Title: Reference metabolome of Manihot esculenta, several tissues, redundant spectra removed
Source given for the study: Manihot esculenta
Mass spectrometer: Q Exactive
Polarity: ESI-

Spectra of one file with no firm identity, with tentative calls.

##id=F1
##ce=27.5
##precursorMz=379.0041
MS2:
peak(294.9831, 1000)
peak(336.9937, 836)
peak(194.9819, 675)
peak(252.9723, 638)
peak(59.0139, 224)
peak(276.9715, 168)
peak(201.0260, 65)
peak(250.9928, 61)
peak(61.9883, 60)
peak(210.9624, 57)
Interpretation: Likely inorganic or metal-containing ion. Confidence 0.80.

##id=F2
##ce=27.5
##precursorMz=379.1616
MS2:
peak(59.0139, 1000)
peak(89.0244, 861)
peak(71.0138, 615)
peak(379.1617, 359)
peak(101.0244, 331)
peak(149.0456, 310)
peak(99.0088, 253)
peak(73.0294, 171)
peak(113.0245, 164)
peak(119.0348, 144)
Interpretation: [M-H]- of C16H28O10; a weak lead is 3-Methyl-3-butenyl apiosyl-(1->6)-glucoside, C=C(C)CCOC1OC(COC2OCC(O)(CO)C2O)C(O)C(O)C1O or something close to it. Confidence 0.51.
Possible structures for C16H28O10 [M-H]- (probability): 0.10 3-Methyl-3-butenyl apiosyl-(1->6)-glucoside, C=C(C)CCOC1OC(COC2OCC(O)(CO)C2O)C(O)C(O)C1O | 0.90 none of these
Peak assignments: 379.1617 precursor | 149.0456 C5H9O5- | 119.0348 C4H7O4- | 113.0245 C5H5O3- | 101.0244 C4H5O3- | 99.0088 C4H3O3- | 89.0244 C3H5O3- | 73.0294 C3H5O2- | 71.0138 C3H3O2- | 59.0139 C2H3O2-

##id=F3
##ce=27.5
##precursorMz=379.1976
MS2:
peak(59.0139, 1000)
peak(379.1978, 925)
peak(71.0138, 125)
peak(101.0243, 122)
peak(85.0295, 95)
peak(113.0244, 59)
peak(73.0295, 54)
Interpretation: C17H31O9-; most likely C17H32O9 as [M-H]-. No structure assigned. Confidence 0.86.
Possible structures for C17H32O9 [M-H]- (probability): 0.06 CC(CCCCCCC(O)CC(=O)O)OC1OC(CO)C(O)C(O)C1O (in silico) | 0.04 O=C(O)CC(O)CCCCCCCCOC1OC(CO)C(O)C(O)C1O (in silico) | 0.90 none of these
Peak assignments: 379.1978 precursor | 113.0244 C5H5O3- | 101.0243 C4H5O3- | 85.0295 C4H5O2- | 73.0295 C3H5O2- | 71.0138 C3H3O2- | 59.0139 C2H3O2-

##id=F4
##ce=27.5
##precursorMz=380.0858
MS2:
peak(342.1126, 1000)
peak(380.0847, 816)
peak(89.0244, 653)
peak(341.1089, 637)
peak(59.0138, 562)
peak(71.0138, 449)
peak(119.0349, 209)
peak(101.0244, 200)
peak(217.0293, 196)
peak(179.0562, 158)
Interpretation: Fragments with one fitting formula: 119.0349 C4H7O4-, 101.0244 C4H5O3-, 89.0244 C3H5O3-, 71.0138 C3H3O2-, 59.0138 C2H3O2-. Commonly read as 89.0244 (lactate), though other structures fit.

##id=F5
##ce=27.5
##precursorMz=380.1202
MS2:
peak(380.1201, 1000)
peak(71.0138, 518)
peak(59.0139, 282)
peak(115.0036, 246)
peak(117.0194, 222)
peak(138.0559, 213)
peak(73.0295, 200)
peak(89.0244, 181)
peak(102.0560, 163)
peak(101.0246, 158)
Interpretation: Ion formula probably C14H22NO11-. Confidence 0.75.
Peak assignments: 380.1201 precursor | 138.0559 C7H8NO2- | 117.0194 C4H5O4- | 115.0036 C4H3O4- | 102.0560 C4H8NO2- | 101.0246 C4H5O3- | 89.0244 C3H5O3- | 73.0295 C3H5O2- | 71.0138 C3H3O2- | 59.0139 C2H3O2-

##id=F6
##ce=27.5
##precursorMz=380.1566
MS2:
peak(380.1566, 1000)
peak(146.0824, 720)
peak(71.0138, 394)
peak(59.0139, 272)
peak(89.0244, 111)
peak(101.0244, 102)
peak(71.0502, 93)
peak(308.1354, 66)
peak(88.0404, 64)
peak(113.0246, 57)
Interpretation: [M-H]- of C15H27NO10; probably CC(C)(COC1OC(CO)C(O)C(O)C1O)C(O)C(=O)NCCC(=O)O or a near isomer. Confidence 0.71.
Possible structures for C15H27NO10 [M-H]- (probability): 0.71 CC(C)(COC1OC(CO)C(O)C(O)C1O)C(O)C(=O)NCCC(=O)O | 0.29 none of these
Peak assignments: 380.1566 precursor | 308.1354 C12H22NO8- (C3H4O2 lost) | 146.0824 C6H12NO3- | 113.0246 C5H5O3- | 101.0244 C4H5O3- | 89.0244 C3H5O3- | 88.0404 C3H6NO2- | 71.0502 C4H7O- | 71.0138 C3H3O2- | 59.0139 C2H3O2-

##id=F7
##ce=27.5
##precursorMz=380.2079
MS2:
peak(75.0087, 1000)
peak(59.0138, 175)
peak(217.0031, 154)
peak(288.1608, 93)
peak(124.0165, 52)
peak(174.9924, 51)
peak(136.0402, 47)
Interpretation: Tentative formulas, best first: C20H30NO6- (85% of fragment height). Top candidate: [M-H]- of C20H31NO6. Assuming C20H30NO6-: assigned ions: 288.1608 C17H22NO3-, 136.0402 C7H6NO2-, 75.0087 C2H3O3-, 59.0138 C2H3O2-.

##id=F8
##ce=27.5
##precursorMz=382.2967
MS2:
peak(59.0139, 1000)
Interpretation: Composition C22H40NO4-; not identified further. Confidence 0.96.
Peak assignments: 59.0139 C2H3O2-
